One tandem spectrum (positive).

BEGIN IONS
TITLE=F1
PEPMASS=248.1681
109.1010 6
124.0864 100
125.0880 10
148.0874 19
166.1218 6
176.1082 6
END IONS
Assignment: Best ion formula, uncertain: C12H19N6+. The selected precursor is its M+1 isotope peak. It comes off at 577 s.

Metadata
Source: Homo sapiens
Instrument: maXis impact HD
Preparation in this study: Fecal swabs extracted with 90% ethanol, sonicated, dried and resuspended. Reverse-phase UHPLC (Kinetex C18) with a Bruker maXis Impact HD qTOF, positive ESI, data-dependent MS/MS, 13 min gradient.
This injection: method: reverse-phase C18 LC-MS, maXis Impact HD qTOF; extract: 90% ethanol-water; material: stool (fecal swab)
Data set: American Gut Phase 1 - Metabolomics
